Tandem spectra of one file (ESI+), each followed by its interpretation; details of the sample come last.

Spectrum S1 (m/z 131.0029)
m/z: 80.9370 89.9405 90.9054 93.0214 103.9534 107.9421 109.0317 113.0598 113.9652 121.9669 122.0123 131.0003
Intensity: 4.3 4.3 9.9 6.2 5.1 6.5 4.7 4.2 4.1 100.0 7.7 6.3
Likely inorganic or metal-containing ion. (p = 0.80). RT 354 s.

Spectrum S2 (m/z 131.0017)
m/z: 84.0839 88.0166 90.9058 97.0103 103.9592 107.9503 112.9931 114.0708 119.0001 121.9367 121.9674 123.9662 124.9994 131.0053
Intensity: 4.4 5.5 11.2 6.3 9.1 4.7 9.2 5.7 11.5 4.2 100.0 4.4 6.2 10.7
Likely inorganic or metal-containing ion. (p = 0.80). RT 361 s.

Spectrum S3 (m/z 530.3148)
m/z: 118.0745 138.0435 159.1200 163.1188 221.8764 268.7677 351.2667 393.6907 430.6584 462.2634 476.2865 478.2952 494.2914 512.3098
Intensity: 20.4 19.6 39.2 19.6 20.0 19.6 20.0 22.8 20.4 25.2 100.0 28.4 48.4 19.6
Ion formula probably C27H48NO7S+. RT 365 s.

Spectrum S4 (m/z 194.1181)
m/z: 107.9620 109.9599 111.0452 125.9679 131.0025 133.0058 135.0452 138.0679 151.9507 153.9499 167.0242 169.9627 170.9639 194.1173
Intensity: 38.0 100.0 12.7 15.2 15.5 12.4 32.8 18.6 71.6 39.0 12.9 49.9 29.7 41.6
Ion formula probably C11H16NO2+. Some main peaks are unassigned, so the spectrum may be mixed. RT 359 s.

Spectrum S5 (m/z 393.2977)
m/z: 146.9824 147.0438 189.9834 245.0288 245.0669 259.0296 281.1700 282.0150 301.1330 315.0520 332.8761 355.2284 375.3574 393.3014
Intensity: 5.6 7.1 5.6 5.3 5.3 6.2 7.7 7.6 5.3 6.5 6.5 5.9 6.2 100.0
Composition C22H42NaO4+; not identified further. Another ion of the same compound would help confirm this. RT 350 s.

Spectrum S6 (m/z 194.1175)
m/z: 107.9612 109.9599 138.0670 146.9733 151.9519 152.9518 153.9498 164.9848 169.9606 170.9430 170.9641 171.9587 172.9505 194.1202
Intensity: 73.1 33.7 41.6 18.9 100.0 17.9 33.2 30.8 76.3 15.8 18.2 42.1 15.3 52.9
Likely inorganic or metal-containing ion. (p = 0.80). RT 372 s.

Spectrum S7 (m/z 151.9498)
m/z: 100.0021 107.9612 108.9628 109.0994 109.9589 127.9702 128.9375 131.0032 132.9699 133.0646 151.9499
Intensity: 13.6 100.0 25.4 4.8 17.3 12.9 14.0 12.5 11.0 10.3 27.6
Likely inorganic or metal-containing ion. (p = 0.80). RT 357 s.

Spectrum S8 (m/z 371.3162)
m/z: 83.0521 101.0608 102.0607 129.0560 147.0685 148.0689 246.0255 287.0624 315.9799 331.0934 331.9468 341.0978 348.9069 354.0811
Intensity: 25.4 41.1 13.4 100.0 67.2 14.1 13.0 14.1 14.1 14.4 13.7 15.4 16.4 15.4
Ion formula probably C22H43O4+. Some main peaks are unassigned, so the spectrum may be mixed. RT 363 s.

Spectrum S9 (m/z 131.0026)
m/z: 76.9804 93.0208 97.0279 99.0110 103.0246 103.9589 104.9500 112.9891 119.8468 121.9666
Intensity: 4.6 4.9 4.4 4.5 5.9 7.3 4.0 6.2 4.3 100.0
Likely inorganic or metal-containing ion. (p = 0.80). RT 370 s.

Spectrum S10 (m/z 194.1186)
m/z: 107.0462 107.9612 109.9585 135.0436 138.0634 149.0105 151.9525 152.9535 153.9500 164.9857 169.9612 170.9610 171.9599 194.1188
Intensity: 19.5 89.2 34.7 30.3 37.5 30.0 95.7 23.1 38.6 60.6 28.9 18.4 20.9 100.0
Ion formula probably C11H16NO2+. A better scan would help confirm this. Some main peaks are unassigned, so the spectrum may be mixed. RT 358 s.

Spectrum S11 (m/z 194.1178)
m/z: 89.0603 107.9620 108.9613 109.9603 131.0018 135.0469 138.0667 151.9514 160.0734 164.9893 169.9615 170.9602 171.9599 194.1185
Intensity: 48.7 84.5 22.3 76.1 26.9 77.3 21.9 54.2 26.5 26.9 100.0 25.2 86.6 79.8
Ion formula probably C11H16NO2+. Some main peaks are unassigned, so the spectrum may be mixed. RT 354 s.

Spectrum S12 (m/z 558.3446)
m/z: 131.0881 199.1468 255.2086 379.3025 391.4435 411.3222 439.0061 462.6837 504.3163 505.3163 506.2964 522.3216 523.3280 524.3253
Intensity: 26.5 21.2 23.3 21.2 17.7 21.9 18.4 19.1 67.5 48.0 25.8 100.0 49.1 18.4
Composition C29H52NO7S+; not identified further. A better scan would help confirm this. RT 370 s.

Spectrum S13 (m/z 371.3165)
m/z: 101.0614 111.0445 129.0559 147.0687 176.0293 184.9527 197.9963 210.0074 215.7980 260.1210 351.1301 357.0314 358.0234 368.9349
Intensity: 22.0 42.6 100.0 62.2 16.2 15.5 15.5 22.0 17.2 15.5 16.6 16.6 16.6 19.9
Composition C22H43O4+; not identified further. Some main peaks are unassigned, so the spectrum may be mixed. RT 364 s.

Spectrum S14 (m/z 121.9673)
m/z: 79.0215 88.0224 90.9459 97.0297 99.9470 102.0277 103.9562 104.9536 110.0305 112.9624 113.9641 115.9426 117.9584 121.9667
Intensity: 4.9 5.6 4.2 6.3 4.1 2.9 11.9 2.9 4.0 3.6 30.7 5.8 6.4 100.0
Likely inorganic or metal-containing ion. (p = 0.80). RT 364 s.

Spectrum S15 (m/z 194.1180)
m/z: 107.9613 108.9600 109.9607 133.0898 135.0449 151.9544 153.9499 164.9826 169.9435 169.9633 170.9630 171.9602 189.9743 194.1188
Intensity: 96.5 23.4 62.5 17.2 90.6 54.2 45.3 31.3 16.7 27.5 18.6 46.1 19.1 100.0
Ion formula probably C11H16NO2+. Some main peaks are unassigned, so the spectrum may be mixed. RT 370 s.

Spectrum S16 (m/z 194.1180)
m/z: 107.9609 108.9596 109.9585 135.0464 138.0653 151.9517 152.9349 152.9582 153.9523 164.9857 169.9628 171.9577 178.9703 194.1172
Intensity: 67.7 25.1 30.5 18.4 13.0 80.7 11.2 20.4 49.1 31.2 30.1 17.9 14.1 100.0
Ion formula probably C11H16NO2+. Some main peaks are unassigned, so the spectrum may be mixed. RT 371 s.

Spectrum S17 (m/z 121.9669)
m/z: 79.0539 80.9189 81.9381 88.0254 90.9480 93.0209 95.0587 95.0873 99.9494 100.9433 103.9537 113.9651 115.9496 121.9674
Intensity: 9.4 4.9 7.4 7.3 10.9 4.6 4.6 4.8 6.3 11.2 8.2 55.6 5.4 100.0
Likely inorganic or metal-containing ion. A better scan would help confirm this. (p = 0.78). RT 362 s.

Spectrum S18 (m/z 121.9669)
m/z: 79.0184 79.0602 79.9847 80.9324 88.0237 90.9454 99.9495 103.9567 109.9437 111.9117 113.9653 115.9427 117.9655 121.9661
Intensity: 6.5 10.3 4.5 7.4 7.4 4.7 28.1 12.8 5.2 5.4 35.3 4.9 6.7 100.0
Likely inorganic or metal-containing ion. A better scan would help confirm this. (p = 0.78). RT 363 s.

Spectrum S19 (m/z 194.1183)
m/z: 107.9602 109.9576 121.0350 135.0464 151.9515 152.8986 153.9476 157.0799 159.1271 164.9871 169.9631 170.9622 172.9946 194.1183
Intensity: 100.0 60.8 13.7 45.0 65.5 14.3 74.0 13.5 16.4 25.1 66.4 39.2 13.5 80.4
Ion formula probably C11H16NO2+. A better scan would help confirm this. Some main peaks are unassigned, so the spectrum may be mixed. RT 367 s.

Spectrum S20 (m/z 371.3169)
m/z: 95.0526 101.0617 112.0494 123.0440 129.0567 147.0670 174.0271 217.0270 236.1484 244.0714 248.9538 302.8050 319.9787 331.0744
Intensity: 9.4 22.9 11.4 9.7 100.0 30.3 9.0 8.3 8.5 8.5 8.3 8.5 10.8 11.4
Composition C22H43O4+; not identified further. A better scan would help confirm this. Some main peaks are unassigned, so the spectrum may be mixed. RT 372 s.

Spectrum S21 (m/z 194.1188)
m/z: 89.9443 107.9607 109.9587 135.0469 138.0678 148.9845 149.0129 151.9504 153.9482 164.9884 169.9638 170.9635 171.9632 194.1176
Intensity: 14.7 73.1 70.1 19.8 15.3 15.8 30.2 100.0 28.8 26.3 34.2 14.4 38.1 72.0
Likely inorganic or metal-containing ion. (p = 0.80). RT 357 s.

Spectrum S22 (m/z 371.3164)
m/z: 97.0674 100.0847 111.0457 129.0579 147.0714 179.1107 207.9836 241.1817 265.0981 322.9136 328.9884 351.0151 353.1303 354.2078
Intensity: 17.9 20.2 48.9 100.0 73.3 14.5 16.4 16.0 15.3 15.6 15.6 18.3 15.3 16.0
Ion formula probably C22H43O4+. Some main peaks are unassigned, so the spectrum may be mixed. RT 354 s.

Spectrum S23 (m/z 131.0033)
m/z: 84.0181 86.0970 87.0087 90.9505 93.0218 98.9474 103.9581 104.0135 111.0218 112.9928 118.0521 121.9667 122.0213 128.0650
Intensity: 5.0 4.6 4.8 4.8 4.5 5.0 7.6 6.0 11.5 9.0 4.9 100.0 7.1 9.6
Likely inorganic or metal-containing ion. (p = 0.80). RT 356 s.

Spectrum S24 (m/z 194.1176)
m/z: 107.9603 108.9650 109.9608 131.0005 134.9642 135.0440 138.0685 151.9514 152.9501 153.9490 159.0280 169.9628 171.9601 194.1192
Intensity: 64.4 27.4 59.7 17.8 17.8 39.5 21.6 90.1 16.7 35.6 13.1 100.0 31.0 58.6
Likely inorganic or metal-containing ion. (p = 0.80). RT 355 s.

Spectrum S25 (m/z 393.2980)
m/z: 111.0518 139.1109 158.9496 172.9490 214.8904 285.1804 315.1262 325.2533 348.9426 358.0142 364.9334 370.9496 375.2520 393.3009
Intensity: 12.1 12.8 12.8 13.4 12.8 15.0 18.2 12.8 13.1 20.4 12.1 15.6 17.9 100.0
Ion formula probably C22H42NaO4+. Another ion of the same compound would help confirm this. Some main peaks are unassigned, so the spectrum may be mixed. RT 354 s.

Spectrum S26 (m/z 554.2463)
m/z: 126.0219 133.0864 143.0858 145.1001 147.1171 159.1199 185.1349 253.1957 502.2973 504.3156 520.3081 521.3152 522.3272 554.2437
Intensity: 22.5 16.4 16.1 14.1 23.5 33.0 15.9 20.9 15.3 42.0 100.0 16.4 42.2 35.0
Not annotated. RT 362 s.

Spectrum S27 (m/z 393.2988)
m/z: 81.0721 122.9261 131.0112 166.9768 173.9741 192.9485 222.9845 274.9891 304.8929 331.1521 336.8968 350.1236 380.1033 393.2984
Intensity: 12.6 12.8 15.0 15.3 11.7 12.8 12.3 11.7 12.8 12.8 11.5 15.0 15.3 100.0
Ion formula probably C22H42NaO4+. Another ion of the same compound would help confirm this. Some main peaks are unassigned, so the spectrum may be mixed. RT 353 s.

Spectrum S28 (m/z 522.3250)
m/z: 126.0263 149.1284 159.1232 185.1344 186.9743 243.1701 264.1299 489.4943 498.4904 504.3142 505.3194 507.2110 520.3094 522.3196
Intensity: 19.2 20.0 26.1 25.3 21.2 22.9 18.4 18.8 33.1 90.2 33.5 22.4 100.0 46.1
Ion formula probably C29H48NO5S+. A better scan would help confirm this. Some main peaks are unassigned, so the spectrum may be mixed. RT 362 s.

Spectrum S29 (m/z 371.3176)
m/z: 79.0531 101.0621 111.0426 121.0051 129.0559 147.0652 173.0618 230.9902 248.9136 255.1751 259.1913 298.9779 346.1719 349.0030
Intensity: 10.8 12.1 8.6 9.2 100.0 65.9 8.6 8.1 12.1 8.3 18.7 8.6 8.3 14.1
Ion formula probably C22H43O4+. (p = 0.78). RT 369 s.
Annotated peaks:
  129.0559 = C6H9O3+
  147.0652 = C6H11O4+
  259.1913 = C14H27O4+

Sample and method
Source: Mus musculus
MS platform: maXis 4G
Preparation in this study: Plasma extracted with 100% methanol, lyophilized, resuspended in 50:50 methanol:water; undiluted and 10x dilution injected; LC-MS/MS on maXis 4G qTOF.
Run details: setting: germ-free; dose: 10x dilution; material: portal vein blood plasma; extract: methanol
Study: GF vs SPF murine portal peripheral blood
